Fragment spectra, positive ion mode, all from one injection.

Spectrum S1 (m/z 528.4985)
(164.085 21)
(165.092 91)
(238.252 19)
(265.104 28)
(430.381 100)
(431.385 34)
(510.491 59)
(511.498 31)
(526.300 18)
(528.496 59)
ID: Ion formula C32H66NO4+; adduct and structure open. This scan alone may not settle the call. Eluted at 9.2 min.

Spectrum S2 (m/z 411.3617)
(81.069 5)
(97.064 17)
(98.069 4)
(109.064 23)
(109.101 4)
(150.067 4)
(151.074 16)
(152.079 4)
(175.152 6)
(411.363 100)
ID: Best ion formula, uncertain: C29H47O+. Eluted at 9.4 min.

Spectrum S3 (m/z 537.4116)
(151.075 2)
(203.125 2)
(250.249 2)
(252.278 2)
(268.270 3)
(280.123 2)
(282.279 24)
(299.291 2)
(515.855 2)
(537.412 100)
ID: Best ion formula, uncertain: C30H58NaO6+. This ion alone may not settle the call. Eluted at 9.3 min.

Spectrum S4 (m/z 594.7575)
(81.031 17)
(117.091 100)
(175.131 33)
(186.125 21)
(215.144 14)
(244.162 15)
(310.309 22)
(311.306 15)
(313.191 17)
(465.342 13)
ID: Fragments with one fitting formula: 117.091 C6H13O2+. No confident formula. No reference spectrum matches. Eluted at 9.3 min.

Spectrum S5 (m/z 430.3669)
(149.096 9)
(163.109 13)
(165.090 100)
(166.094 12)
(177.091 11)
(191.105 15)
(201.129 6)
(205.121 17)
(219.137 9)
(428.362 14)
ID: Tentative formulas, best first: C28H48NO2+ (score 0.70, explains 54%). If right, neutral C28H47NO2, [M+H]+. If C28H48NO2+: fragment formulas: 219.137 C14H19O2+, 205.121 C13H17O2+, 191.105 C12H15O2+, 177.091 C11H13O2+, 165.090 C10H13O2+, 149.096 C10H13O+. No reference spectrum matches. Eluted at 9.4 min.

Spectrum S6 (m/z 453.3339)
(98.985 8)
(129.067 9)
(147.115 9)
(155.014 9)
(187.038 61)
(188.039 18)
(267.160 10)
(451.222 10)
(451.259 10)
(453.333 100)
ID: Best ion formula, uncertain: C30H45O3+. This scan alone may not settle the call. Eluted at 9.3 min.

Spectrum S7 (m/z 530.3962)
(164.083 26) C10H12O2+•
(165.091 52) C10H13O2+
(166.092 7)
(256.264 7) C16H34NO+
(265.107 9)
(430.331 8)
(430.380 100) C29H50O2+•
(431.386 33)
(432.387 8)
(510.487 10)
ID: Best ion formula, uncertain: C34H53NNaO2+. This ion alone may not settle the call. Confidence 0.66. Eluted at 9.3 min.

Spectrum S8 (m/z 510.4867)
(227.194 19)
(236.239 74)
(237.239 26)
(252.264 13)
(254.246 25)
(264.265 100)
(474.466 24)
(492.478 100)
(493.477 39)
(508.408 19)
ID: Ion formula C32H64NO3+; adduct and structure open. This scan alone may not settle the call. Eluted at 9.3 min.

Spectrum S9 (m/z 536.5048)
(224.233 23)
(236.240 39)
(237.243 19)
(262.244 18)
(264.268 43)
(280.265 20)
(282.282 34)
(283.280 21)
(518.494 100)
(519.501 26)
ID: Ion formula C34H66NO3+; adduct and structure open. Eluted at 9.4 min.

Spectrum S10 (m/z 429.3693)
(137.095 6) C9H13O+
(163.111 10) C11H15O+
(165.090 100) C10H13O2+
(166.092 10)
(177.091 8) C11H13O2+
(191.105 8) C12H15O2+
(205.121 11) C13H17O2+
(219.138 9) C14H19O2+
(427.358 15)
(429.373 82) C29H49O2+ precursor
ID: C29H49O2+; most likely C29H48O2 as [M+H]+. No structure assigned. Class: Prenol lipids. Confidence 0.72. Eluted at 9.3 min.
Possible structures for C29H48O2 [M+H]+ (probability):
  Cc1c(C)c2c(c(C)c1O)C=CC(C)(CCCC(C)CCCC(C)CCCC(C)C)O2, p=0.13
  C=C(C)C(CCC(C)CCCC(C)C)CCC1(C)CCc2c(C)c(O)c(C)c(C)c2O1, p=0.03
  not listed, p=0.84

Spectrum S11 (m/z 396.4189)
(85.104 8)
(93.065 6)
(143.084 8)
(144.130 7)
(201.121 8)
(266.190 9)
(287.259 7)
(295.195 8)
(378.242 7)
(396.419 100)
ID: Best ion formula, uncertain: C26H54NO+. This scan alone may not settle the call. Eluted at 9.4 min.

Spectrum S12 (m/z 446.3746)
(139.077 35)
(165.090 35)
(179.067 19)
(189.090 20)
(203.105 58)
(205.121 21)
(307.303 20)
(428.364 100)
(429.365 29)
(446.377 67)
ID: Losses from the precursor: H2O to 428.364. Tentative formulas, best first: C27H48N3O2+ (score 0.89, explains 75%). If right, neutral C27H47N3O2, [M+H]+. If C27H48N3O2+: fragments: 428.364 C27H46N3O+, 205.121 C13H17O2+, 203.105 C13H15O2+, 189.090 C12H13O2+, 165.090 C10H13O2+. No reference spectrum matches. Eluted at 9.2 min.

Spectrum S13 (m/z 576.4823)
(171.136 4)
(175.129 3)
(199.170 7)
(227.200 100) C14H27O2+
(228.199 17)
(255.234 6)
(283.265 10)
(559.452 5) C32H63O7+ (loss of NH3)
(573.365 3)
(576.481 11) C32H66NO7+ precursor
ID: Best ion formula, uncertain: C32H66NO7+. This ion alone may not settle the call. Confidence 0.83. Eluted at 9.2 min.

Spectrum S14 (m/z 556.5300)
(124.088 11)
(227.200 10) C14H27O2+
(252.267 18) C17H34N+
(266.283 11) C18H36N+
(270.278 27) C17H36NO+
(520.508 14) C34H66NO2+ (loss of 2 H2O)
(538.520 44) C34H68NO3+ (loss of H2O)
(539.522 27)
(554.502 12)
(556.530 100) C34H70NO4+ precursor
ID: Best ion formula, uncertain: C34H70NO4+. Confidence 0.86. Eluted at 9.3 min.

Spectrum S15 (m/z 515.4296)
(146.064 4)
(171.135 9)
(227.200 100) C14H27O2+
(228.204 20)
(255.237 7)
(256.221 5)
(283.266 5)
(311.296 5)
(372.241 4)
(513.458 5)
ID: C30H59O6+; most likely C30H58O6 as [M+H]+. No structure assigned. This scan alone may not settle the call. Confidence 0.92. Eluted at 9.3 min.
Possible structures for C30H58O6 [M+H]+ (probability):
  2-[2-(2-dodecanoyloxyethoxy)ethoxy]ethyl dodecanoate, CCCCCCCCCCCC(=O)OCCOCCOCCOC(=O)CCCCCCCCCCC, p=0.41
  not listed, p=0.59

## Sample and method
Species: Homo sapiens
Mass spectrometer: maXis impact HD
Method: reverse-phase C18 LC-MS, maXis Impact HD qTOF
Extract: 90% ethanol-water
Material: stool (fecal swab)
Data set: American Gut Phase 1 - Metabolomics
